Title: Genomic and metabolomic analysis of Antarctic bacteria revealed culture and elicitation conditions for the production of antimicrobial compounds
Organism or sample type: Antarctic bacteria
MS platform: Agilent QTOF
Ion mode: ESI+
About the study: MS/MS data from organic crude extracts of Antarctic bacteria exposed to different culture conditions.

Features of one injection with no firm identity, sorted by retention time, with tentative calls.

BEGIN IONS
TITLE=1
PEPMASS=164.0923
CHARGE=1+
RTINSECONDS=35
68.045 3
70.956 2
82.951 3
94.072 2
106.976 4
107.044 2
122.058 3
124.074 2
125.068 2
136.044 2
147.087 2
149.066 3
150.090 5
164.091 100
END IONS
Tentative composition C7H10N5+.

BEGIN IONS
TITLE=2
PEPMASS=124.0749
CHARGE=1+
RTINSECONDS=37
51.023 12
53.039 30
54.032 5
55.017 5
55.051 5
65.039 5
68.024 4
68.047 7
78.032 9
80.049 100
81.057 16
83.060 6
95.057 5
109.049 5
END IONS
Ion formula C7H10NO+; adduct and structure open. This scan alone may not settle the call. Confidence 0.98.
Assigned peaks: m/z 80.049 C5H6N+; m/z 65.039 C5H5+; m/z 55.017 C3H3O+; m/z 54.032 C3H4N+; m/z 53.039 C4H5+; m/z 51.023 C4H3+

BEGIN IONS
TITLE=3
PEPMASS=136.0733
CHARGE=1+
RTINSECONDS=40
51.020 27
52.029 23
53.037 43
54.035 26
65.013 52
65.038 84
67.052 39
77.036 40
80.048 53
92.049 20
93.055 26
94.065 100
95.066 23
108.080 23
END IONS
Small ions: 92.049 C6H6N+, 54.035 C3H4N+. Formula: undetermined. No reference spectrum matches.

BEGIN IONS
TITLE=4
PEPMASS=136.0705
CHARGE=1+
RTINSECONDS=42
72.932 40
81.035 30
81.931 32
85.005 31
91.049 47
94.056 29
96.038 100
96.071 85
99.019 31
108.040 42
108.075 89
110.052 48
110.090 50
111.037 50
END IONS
Precursor loses CO to 108.075, C2H4 to 108.040, CH3NO to 91.049. Formula: undetermined. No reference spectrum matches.

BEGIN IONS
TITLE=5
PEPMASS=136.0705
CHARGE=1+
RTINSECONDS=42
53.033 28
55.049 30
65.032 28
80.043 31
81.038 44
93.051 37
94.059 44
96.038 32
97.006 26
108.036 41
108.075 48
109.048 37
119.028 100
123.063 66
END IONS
Precursor loses CO to 108.075, C2H2O to 94.059. Small ions: 109.048 C3H9O4+. Formula: undetermined. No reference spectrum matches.

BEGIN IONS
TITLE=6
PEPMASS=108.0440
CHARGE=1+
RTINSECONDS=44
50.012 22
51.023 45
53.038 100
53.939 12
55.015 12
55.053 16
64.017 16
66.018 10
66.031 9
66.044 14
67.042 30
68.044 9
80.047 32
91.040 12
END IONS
C6H6NO+; most likely C6H5NO as [M+H]+. No structure assigned. This scan alone may not settle the call. Confidence 0.81.
Assigned peaks: m/z 64.017 C4H2N+; m/z 53.038 C4H5+; m/z 51.023 C4H3+
Possible structures for C6H5NO [M+H]+ (probability): C=C1C=CN=CC1=O (in silico) 0.05; 5-methylidenepyridin-2-one, C=C1C=CC(=O)N=C1 0.04; 3-methylidenepyridin-4-one, C=C1C=NC=CC1=O 0.03; something else 0.88

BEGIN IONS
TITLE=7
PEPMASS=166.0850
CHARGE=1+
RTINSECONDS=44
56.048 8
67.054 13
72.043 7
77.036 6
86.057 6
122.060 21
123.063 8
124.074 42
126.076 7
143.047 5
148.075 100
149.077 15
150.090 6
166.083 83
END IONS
Precursor loses H2O to 148.075, C2H2O to 124.074. Small ions: 72.043 C3H6NO+, 56.048 C3H6N+. Formula: undetermined. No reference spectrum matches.

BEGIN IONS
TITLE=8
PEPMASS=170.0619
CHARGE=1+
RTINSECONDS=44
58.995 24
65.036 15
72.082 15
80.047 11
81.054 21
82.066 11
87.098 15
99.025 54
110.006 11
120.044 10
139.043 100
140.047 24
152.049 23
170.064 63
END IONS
C8H12NOS+; most likely C8H11NOS as [M+H]+. No structure assigned. Confidence 0.81.
Assigned peaks: m/z 170.064 C8H12NOS+ (precursor); m/z 120.044 C7H6NO+; m/z 110.006 C5H4NS+; m/z 99.025 C5H7S+; m/z 82.066 C5H8N+; m/z 72.082 C4H10N+; m/z 58.995 C2H3S+

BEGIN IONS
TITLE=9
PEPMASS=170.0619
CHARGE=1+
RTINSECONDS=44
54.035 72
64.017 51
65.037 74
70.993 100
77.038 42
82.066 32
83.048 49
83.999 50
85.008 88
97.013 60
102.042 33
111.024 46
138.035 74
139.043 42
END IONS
Tentative composition C8H12NOS+. This scan alone may not settle the call. Some main peaks are unassigned, so the spectrum may be mixed.

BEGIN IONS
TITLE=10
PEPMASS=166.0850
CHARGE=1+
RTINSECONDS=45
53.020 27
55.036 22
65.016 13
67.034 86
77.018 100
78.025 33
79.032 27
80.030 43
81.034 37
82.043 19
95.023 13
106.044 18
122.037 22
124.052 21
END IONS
Tentative composition C9H12NO2+. Some main peaks are unassigned, so the spectrum may be mixed.

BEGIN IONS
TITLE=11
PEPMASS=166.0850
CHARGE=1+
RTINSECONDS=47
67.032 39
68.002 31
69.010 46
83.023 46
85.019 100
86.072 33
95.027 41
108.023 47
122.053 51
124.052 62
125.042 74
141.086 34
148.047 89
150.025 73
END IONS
Tentative composition C9H12NO2+. This scan alone may not settle the call.

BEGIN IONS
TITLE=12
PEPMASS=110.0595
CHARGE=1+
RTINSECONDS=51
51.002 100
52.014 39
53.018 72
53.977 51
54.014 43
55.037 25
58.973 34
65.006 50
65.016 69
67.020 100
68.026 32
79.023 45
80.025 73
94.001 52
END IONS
Tentative composition C6H8NO+. Some main peaks are unassigned, so the spectrum may be mixed.

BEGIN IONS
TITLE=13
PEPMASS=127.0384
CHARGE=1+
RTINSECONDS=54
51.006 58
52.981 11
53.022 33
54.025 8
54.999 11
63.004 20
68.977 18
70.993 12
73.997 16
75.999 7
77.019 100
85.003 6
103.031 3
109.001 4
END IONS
Ion formula C6H7O3+; adduct and structure open. This scan alone may not settle the call. Some main peaks are unassigned, so the spectrum may be mixed.

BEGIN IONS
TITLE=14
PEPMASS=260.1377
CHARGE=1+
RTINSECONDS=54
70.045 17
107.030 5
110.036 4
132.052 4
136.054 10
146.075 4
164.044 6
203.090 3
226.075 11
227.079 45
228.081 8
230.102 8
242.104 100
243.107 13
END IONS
Formula candidates: C14H18N3O2+, score 0.36. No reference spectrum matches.

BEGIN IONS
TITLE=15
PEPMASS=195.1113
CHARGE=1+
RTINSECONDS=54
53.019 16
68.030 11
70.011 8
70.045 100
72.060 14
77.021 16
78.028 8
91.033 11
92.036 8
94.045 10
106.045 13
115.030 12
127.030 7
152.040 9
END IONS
Tentative composition C10H15N2O2+. This scan alone may not settle the call. Some main peaks are unassigned, so the spectrum may be mixed.

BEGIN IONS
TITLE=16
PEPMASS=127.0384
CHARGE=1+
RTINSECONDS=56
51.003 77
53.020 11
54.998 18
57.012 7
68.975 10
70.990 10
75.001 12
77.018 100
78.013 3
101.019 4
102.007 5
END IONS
Ion formula C6H7O3+; adduct and structure open. This scan alone may not settle the call. Some main peaks are unassigned, so the spectrum may be mixed.

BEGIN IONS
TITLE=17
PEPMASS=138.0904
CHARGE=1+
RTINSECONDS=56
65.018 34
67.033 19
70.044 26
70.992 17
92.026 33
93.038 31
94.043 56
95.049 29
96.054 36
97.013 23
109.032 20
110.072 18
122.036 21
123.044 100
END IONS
Tentative composition C8H12NO+. Some main peaks are unassigned, so the spectrum may be mixed.

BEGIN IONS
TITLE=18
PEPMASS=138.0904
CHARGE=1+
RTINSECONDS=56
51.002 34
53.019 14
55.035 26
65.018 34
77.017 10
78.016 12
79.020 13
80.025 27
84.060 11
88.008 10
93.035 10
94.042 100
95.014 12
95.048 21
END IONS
Tentative composition C8H12NO+. Some main peaks are unassigned, so the spectrum may be mixed.

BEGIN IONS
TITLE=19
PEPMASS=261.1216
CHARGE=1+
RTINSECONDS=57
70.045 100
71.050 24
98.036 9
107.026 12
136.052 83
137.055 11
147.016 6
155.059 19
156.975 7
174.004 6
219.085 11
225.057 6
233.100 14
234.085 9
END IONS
Ion formula C14H17N2O3+; adduct and structure open. This scan alone may not settle the call.

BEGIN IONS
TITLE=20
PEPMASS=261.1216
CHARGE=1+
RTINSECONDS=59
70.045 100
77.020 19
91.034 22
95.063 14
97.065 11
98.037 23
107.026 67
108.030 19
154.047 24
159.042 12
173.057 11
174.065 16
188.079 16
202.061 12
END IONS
Ion formula C14H17N2O3+; adduct and structure open. This scan alone may not settle the call. Some main peaks are unassigned, so the spectrum may be mixed.

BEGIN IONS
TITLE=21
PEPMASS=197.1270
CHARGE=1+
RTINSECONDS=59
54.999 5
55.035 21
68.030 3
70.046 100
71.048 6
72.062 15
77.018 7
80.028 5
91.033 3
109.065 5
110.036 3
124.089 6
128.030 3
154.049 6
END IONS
Ion formula C10H17N2O2+; adduct and structure open. This scan alone may not settle the call. Some main peaks are unassigned, so the spectrum may be mixed.

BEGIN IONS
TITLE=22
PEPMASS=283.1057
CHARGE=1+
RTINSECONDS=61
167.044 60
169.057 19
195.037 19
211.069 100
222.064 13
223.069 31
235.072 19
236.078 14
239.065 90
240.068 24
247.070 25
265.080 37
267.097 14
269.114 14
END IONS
Ion formula C16H15N2O3+; adduct and structure open. This scan alone may not settle the call. Some main peaks are unassigned, so the spectrum may be mixed.

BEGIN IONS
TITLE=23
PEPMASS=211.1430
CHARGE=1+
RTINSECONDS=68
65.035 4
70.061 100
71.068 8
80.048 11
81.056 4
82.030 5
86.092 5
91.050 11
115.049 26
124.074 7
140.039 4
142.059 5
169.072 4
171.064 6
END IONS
Ion formula C11H19N2O2+; adduct and structure open. Some main peaks are unassigned, so the spectrum may be mixed.

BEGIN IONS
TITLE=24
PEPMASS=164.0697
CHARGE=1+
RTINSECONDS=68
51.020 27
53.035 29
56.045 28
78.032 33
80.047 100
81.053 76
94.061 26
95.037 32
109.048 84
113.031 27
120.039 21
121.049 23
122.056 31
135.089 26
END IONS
Ion formula C9H10NO2+; adduct and structure open. Some main peaks are unassigned, so the spectrum may be mixed.

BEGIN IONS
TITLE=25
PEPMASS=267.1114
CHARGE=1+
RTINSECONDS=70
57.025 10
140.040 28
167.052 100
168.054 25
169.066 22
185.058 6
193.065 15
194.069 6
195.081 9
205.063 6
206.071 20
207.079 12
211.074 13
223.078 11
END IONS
Tentative composition C16H15N2O2+. This scan alone may not settle the call. Some main peaks are unassigned, so the spectrum may be mixed.

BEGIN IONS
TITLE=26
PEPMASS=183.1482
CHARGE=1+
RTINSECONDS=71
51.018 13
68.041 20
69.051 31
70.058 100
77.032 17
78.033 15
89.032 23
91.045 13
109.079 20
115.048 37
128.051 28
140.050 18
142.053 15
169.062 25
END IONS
Ion formula C10H19N2O+; adduct and structure open. This scan alone may not settle the call. Some main peaks are unassigned, so the spectrum may be mixed.

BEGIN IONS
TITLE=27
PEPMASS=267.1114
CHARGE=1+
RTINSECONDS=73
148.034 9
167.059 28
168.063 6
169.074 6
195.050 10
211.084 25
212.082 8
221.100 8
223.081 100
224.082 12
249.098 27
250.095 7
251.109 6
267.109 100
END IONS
Tentative composition C16H15N2O2+.

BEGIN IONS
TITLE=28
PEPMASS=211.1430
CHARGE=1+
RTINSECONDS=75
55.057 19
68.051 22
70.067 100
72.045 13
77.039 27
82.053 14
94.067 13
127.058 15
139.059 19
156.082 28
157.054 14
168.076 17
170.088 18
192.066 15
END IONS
C11H19N2O2+; most likely C11H18N2O2 as [M+H]+. No structure assigned. Some main peaks are unassigned, so the spectrum may be mixed.

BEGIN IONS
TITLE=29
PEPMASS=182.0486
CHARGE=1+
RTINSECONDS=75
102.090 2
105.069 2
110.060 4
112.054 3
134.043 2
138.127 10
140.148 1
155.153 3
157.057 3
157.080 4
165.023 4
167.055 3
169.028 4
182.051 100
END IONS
Tentative composition C6H8N5S+. This scan alone may not settle the call.
